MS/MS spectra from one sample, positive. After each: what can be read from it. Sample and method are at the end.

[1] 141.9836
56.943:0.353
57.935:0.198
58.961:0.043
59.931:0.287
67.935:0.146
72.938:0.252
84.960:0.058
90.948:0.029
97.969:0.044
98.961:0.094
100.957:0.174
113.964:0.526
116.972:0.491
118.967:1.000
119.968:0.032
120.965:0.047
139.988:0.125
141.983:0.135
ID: Reads as inorganic or metal-containing ion. Confidence 0.80. Retention time: 0.8 min.

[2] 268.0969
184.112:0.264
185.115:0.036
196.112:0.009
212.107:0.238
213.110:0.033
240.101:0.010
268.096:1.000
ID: Composition C16H14NO3+; not identified further. Retention time: 0.8 min.

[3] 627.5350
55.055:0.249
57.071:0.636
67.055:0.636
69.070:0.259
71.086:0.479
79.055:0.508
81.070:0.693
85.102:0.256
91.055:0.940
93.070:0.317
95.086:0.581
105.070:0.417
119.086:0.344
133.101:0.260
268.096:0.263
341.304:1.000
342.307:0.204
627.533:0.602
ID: Ion formula probably C41H71O4+. Confidence 0.51. Retention time: 0.8 min.
Peak assignments: 55.055 C4H7+; 57.071 C4H9+; 67.055 C5H7+; 69.070 C5H9+; 71.086 C5H11+; 79.055 C6H7+; 81.070 C6H9+; 85.102 C6H13+; 91.055 C7H7+; 93.070 C7H9+; 95.086 C7H11+; 105.070 C8H9+; 119.086 C9H11+; 133.101 C10H13+; 627.533 C41H71O4+ (precursor)

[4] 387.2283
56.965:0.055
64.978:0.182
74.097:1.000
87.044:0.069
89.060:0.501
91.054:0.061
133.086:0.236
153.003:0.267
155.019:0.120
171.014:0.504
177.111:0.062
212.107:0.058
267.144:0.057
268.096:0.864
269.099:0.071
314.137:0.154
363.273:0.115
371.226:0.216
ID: Low-mass fragments fit 91.054 C7H7+, 89.060 C4H9O2+, 87.044 C4H7O2+, 74.097 C4H12N+. Often a marker: 89.060 (polyethylene glycol unit); isomers are possible. Retention time: 0.9 min.

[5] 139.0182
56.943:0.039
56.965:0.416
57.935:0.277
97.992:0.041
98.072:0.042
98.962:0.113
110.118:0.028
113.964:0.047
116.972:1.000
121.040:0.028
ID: Reads as inorganic or metal-containing ion. Confidence 0.80. Retention time: 0.9 min.

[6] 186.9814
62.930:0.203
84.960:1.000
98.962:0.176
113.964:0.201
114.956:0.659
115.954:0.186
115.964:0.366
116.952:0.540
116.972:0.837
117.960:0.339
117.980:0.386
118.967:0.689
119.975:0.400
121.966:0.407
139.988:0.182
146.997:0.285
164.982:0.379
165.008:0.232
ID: Reads as inorganic or metal-containing ion. Confidence 0.80. Retention time: 0.9 min.

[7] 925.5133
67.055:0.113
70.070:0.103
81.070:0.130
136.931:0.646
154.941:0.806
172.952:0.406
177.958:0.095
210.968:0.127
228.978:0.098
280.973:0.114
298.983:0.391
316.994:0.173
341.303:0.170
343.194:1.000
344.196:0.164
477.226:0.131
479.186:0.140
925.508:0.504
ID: Low-mass fragments fit 81.070 C6H9+, 67.055 C5H7+. Retention time: 0.9 min.

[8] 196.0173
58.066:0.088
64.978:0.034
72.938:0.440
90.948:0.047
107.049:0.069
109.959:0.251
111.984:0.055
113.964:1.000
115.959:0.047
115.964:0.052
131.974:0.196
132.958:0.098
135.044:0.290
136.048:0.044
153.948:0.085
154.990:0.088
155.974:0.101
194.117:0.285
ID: Probably not a sample metabolite as such: iron adduct ion, FeC6H10N3O+. Confidence 0.94. Retention time: 0.9 min.

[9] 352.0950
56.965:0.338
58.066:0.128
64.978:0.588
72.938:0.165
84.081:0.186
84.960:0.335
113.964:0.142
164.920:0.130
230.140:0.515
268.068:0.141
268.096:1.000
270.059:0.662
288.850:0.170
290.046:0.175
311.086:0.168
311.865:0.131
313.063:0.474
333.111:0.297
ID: Low-mass fragments fit 84.081 C5H10N+, 58.066 C3H8N+. Often a marker: 84.081 (lysine or pipecolate immonium); isomers are possible. Retention time: 0.9 min.

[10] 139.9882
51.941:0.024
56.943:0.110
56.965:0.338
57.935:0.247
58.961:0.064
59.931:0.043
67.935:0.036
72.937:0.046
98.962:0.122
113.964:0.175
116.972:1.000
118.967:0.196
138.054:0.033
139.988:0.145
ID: Reads as inorganic or metal-containing ion. Confidence 0.80. Retention time: 0.9 min.

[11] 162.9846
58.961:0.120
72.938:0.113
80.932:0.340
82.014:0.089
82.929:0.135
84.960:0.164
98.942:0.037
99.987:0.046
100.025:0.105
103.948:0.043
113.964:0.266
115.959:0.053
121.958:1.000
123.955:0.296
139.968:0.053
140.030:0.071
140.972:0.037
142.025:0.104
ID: Reads as inorganic or metal-containing ion. Confidence 0.80. Retention time: 0.9 min.

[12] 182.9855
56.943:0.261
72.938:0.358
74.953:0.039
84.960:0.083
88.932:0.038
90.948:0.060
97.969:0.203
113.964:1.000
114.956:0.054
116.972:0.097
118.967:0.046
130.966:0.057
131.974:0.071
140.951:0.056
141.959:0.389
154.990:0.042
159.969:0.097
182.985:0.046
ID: Reads as inorganic or metal-containing ion. Confidence 0.80. Retention time: 0.9 min.

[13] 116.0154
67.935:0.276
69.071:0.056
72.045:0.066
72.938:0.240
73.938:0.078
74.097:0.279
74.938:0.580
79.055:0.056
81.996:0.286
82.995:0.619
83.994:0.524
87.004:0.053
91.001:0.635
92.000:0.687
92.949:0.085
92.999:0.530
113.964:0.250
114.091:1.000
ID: No confident match or formula. Retention time: 0.9 min.

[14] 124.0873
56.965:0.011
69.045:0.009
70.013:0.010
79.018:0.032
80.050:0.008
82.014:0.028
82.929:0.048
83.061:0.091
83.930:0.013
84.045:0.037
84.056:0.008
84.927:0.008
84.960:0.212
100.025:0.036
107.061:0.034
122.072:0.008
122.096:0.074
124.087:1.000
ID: Composition C6H10N3+; not identified further. A better scan would help confirm this. Retention time: 0.9 min.

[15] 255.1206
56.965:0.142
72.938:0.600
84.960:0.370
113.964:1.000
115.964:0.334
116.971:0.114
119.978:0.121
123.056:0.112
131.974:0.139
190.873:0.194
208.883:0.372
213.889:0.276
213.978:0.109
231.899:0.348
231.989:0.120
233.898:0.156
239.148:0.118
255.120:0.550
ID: Low-mass fragments fit 123.056 C6H7N2O+. Retention time: 0.9 min.

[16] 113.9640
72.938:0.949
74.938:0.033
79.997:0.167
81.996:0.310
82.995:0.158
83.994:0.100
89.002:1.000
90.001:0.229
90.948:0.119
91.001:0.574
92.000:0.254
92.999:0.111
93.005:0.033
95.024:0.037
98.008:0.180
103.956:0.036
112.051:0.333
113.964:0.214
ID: Reads as inorganic or metal-containing ion. A better scan would help confirm this. Confidence 0.78. Retention time: 0.9 min.

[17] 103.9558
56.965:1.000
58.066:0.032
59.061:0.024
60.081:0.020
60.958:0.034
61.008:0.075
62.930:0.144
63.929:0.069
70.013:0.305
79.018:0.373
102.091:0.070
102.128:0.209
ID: No confident match or formula. Retention time: 0.9 min.

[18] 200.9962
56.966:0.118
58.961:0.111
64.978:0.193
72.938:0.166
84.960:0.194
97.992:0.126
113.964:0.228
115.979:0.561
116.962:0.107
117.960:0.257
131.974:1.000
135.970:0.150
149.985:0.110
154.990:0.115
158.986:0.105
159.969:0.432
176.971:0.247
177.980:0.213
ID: Reads as inorganic or metal-containing ion. Confidence 0.65. Retention time: 0.9 min.

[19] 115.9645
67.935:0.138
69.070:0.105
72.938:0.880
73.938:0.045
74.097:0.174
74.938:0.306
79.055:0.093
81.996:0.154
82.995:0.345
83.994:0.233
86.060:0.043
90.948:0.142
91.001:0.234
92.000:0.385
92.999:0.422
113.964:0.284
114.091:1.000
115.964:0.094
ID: Not annotated. Retention time: 0.9 min.

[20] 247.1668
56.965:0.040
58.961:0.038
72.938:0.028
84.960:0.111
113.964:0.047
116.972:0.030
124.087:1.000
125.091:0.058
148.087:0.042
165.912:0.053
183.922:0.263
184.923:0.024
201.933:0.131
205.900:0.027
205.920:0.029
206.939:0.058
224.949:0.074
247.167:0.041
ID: Ion formula probably C12H19N6+. The call may need more than this one scan. Confidence 0.77. Retention time: 0.9 min.
Peak assignments: 124.087 C6H10N3+; 148.087 C8H10N3+; 247.167 C12H19N6+ (precursor)

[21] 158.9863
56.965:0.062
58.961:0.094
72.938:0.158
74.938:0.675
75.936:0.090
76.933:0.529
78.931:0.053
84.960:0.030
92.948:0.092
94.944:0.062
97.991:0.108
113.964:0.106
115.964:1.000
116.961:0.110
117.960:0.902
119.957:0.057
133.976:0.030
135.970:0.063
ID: Reads as inorganic or metal-containing ion. Confidence 0.80. Retention time: 0.9 min.

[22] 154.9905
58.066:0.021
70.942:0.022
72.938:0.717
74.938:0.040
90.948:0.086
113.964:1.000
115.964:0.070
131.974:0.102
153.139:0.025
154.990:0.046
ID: Reads as inorganic or metal-containing ion. Confidence 0.80. Retention time: 0.9 min.

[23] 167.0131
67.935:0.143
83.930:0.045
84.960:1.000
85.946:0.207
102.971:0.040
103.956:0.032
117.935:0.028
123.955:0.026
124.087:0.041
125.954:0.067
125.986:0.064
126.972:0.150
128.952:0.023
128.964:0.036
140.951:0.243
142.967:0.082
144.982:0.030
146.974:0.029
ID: Reads as inorganic or metal-containing ion. Confidence 0.65. Retention time: 1.0 min.

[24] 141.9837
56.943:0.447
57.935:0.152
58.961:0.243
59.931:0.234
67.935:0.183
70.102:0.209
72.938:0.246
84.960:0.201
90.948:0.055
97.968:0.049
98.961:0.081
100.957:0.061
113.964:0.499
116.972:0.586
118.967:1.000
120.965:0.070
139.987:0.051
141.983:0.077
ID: Reads as inorganic or metal-containing ion. Confidence 0.80. Retention time: 1.0 min.

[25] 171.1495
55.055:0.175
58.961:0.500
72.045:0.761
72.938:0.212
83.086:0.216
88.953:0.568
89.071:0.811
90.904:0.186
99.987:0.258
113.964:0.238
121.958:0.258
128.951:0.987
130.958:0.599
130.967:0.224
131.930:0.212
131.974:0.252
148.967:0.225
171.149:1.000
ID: Ion formula probably C9H19N2O+. Much of the strong signal is not assigned to this ion. Retention time: 1.0 min.

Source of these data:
MS platform: Q Exactive Plus
Run details: run type: standard; method: C8 reverse phase, positive mode ddMS2, Q Exactive Plus
Data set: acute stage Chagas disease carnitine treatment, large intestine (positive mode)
